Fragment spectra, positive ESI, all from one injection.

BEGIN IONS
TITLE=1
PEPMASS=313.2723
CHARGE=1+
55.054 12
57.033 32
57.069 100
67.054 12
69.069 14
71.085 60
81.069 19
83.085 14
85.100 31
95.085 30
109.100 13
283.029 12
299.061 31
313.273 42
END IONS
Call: A weak lead: MG 16:0, C19H38O4, [M+H-H2O]+. tR 16.6 min.
Annotated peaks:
  m/z 55.054 C4H7+
  m/z 57.033 C3H5O+
  m/z 57.069 C4H9+
  m/z 67.054 C5H7+
  m/z 69.069 C5H9+
  m/z 71.085 C5H11+
  m/z 81.069 C6H9+
  m/z 83.085 C6H11+
  m/z 85.100 C6H13+
  m/z 95.085 C7H11+
  m/z 109.100 C8H13+
  m/z 313.273 C19H37O3+ precursor

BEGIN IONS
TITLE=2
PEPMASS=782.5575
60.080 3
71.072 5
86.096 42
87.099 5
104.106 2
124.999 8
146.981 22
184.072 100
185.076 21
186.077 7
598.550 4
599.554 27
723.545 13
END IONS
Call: Likely the lipid PC 36:5 (C44H78NO8P, [M+H]+). The selected precursor is its M+2 isotope peak. tR 16.6 min.

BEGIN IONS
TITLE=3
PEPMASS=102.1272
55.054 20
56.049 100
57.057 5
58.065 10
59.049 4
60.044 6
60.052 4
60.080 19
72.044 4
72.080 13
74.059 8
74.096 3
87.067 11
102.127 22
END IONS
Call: Likely formula C6H15N ([M+H]+, ion C6H16N+). tR 16.4 min.

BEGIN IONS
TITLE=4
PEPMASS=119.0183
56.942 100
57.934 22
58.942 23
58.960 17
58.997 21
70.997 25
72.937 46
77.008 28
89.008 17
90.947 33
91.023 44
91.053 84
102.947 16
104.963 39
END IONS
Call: Reads as inorganic or metal-containing ion. This scan alone may not settle the call. tR 16.3 min.

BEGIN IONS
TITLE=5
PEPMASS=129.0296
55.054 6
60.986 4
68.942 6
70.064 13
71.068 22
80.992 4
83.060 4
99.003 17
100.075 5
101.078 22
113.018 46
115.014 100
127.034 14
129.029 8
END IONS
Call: Reads as magnesium adduct ion (MgC6H5N2+). tR 16.6 min.

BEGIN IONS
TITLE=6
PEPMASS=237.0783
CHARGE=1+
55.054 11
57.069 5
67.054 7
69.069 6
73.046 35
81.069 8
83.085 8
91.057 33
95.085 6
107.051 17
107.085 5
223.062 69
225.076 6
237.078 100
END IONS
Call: Reads as siloxane background ion. tR 16.5 min.

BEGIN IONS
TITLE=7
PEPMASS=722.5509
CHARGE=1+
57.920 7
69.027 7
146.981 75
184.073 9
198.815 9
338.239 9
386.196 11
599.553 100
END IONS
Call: Composition C40H77NNaO8+; not identified further. Another ion of the same compound would help confirm this. tR 16.5 min.

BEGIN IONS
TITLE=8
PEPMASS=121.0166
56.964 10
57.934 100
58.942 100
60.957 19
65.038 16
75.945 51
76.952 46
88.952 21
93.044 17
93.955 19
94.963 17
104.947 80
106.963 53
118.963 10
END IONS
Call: Reads as inorganic or metal-containing ion. tR 16.5 min.

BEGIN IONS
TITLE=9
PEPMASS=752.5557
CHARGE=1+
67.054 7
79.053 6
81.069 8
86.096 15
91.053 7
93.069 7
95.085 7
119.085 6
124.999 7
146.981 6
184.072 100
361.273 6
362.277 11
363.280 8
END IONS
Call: Ion formula probably C43H79NO7P+. tR 16.4 min.
Annotated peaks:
  m/z 67.054 C5H7+
  m/z 79.053 C6H7+
  m/z 81.069 C6H9+
  m/z 86.096 C5H12N+
  m/z 91.053 C7H7+
  m/z 93.069 C7H9+
  m/z 95.085 C7H11+
  m/z 119.085 C9H11+
  m/z 124.999 C2H6O4P+
  m/z 184.072 C5H15NO4P+

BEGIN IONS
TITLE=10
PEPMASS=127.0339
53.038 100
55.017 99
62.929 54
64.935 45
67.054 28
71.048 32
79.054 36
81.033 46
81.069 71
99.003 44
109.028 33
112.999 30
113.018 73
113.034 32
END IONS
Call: Neutral losses: C2H4 to 99.003. By mass alone: 67.054 C5H7+, 53.038 C4H5+. tR 16.5 min.

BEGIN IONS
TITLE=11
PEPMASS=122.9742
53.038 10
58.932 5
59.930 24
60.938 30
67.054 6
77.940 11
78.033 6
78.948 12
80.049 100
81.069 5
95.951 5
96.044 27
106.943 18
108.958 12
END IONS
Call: No annotation. tR 16.4 min.

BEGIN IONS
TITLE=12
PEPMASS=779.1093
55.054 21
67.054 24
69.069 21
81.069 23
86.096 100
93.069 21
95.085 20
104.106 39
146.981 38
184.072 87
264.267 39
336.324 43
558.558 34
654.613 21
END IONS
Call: By mass alone: 104.106 C5H14NO+, 95.085 C7H11+, 93.069 C7H9+, 86.096 C5H12N+, 81.069 C6H9+, 69.069 C5H9+, 67.054 C5H7+, 55.054 C4H7+. Often a marker: 104.106 (choline); isomers are possible. tR 16.4 min.

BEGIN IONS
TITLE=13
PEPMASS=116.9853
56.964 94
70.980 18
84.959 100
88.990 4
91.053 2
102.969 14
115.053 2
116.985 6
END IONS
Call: Reads as inorganic or metal-containing ion. tR 16.5 min.

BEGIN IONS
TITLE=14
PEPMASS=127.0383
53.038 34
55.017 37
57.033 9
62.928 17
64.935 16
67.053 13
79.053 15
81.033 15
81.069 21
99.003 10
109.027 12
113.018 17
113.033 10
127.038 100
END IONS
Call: Composition C6H7O3+; not identified further. tR 16.3 min.

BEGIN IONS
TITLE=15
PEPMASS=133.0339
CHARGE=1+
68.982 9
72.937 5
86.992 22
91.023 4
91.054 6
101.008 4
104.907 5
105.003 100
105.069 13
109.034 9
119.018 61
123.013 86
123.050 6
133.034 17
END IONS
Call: Reads as magnesium adduct ion (MgC3H9O4+). tR 16.6 min.

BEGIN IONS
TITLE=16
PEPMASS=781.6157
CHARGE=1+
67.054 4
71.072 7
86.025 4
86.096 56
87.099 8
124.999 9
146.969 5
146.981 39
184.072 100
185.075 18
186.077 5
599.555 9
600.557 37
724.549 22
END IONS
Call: Ion formula probably C43H87N2NaO6P+. tR 16.4 min.
Annotated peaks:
  m/z 67.054 C5H7+
  m/z 86.096 C5H12N+
  m/z 146.981 C2H5NaO4P+

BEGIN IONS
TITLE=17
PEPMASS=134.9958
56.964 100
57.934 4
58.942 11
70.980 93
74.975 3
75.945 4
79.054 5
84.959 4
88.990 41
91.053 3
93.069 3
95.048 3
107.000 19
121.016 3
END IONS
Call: Reads as calcium adduct ion (CaC2H7O4+). tR 16.4 min.

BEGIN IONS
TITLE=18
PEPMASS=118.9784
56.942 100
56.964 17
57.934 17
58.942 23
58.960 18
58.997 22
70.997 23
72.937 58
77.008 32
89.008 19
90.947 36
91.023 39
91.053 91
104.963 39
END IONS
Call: Reads as iron adduct ion (FeC2H7O2+). tR 16.6 min.

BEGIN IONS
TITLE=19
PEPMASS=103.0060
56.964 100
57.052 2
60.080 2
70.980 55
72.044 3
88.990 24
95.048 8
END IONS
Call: Reads as calcium adduct ion (CaC2H7O2+). tR 16.3 min.

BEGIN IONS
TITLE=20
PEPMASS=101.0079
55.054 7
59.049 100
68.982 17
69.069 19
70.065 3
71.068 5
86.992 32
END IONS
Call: Reads as magnesium adduct ion (MgC2H5O3+). This scan alone may not settle the call. tR 16.3 min.

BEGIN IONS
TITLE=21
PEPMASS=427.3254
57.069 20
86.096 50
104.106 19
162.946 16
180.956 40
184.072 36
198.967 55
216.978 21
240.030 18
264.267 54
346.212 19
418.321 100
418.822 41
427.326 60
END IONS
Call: By mass alone: 104.106 C5H14NO+, 86.096 C5H12N+, 57.069 C4H9+. Often a marker: 104.106 (choline); isomers are possible. tR 16.3 min.

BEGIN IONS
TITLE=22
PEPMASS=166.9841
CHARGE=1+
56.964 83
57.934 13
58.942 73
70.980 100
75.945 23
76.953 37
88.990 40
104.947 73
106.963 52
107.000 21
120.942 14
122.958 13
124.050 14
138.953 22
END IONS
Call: Reads as inorganic or metal-containing ion. tR 16.6 min.

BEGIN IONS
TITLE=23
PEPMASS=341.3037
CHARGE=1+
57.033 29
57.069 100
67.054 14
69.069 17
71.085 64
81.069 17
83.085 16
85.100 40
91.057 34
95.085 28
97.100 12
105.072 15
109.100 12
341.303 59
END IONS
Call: Likely the lipid MG 18:0 (C21H42O4, [M+H-H2O]+). tR 16.4 min.
Annotated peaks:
  m/z 57.033 C3H5O+
  m/z 57.069 C4H9+
  m/z 67.054 C5H7+
  m/z 69.069 C5H9+
  m/z 71.085 C5H11+
  m/z 81.069 C6H9+
  m/z 83.085 C6H11+
  m/z 85.100 C6H13+
  m/z 95.085 C7H11+
  m/z 97.100 C7H13+
  m/z 109.100 C8H13+
  m/z 341.303 C21H41O3+ precursor

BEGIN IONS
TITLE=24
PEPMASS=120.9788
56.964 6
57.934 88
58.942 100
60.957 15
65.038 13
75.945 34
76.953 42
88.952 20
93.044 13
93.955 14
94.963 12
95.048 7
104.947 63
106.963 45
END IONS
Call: Reads as inorganic or metal-containing ion. tR 16.6 min.

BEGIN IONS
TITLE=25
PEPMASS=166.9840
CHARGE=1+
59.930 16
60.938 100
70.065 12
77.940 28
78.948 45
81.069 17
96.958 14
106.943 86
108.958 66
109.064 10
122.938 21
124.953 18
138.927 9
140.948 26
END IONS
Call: Reads as inorganic or metal-containing ion. tR 16.4 min.

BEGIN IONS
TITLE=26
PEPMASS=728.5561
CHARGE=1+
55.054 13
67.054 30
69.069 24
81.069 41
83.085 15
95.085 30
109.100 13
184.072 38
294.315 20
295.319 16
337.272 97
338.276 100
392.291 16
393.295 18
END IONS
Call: Composition C41H79NO7P+; not identified further. Likely class: Glycerophospholipids. tR 16.6 min.
Annotated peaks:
  m/z 55.054 C4H7+
  m/z 67.054 C5H7+
  m/z 69.069 C5H9+
  m/z 81.069 C6H9+
  m/z 83.085 C6H11+
  m/z 95.085 C7H11+
  m/z 109.100 C8H13+
  m/z 184.072 C5H15NO4P+
  m/z 392.291 C27H38NO+

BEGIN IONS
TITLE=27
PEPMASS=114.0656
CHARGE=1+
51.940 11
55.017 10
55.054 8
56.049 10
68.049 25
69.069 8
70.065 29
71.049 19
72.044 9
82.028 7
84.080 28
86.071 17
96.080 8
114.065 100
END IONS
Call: Likely formula C4H7N3O ([M+H]+, ion C4H8N3O+). tR 16.5 min.

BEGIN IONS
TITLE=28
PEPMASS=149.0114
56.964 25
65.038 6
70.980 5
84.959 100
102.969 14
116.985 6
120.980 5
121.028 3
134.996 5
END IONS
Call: Reads as calcium adduct ion (CaC3H9O4+). tR 16.6 min.

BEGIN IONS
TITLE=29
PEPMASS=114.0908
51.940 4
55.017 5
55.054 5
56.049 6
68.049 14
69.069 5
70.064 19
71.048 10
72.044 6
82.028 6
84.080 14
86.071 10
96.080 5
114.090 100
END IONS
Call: Likely formula C6H11NO ([M+H]+, ion C6H12NO+). tR 16.6 min.
Chance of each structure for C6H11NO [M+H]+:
  Caprolactam, OC1=NCCCCC1 0.33
  2-imino-4-methylpentanal, CC(C)CC(=N)C=O 0.05
  2-iminohexanal, CCCCC(=N)C=O 0.05
  other 0.57
Annotated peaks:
  m/z 55.017 C3H3O+ loss of C3H9N
  m/z 55.054 C4H7+ loss of C2H5NO
  m/z 56.049 C3H6N+ loss of C3H6O
  m/z 68.049 C4H6N+ loss of C2H6O
  m/z 69.069 C5H9+ loss of CH3NO
  m/z 70.064 C4H8N+ loss of C2H4O
  m/z 71.048 C4H7O+ loss of C2H5N
  m/z 72.044 C3H6NO+ loss of C3H6
  m/z 84.080 C5H10N+ loss of CH2O
  m/z 96.080 C6H10N+ loss of H2O
  m/z 114.090 C6H12NO+ precursor

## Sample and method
Species: Homo sapiens
Instrument: Orbitrap Fusion Lumos
Preparation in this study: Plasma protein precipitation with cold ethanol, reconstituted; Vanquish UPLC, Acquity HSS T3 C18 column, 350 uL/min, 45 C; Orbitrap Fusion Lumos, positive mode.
Method: C18 HSS T3, positive mode
Material: plasma (NIST RM 8231 suite)
Group: suite 2 material B
Extract: cold ethanol protein precipitation
Project: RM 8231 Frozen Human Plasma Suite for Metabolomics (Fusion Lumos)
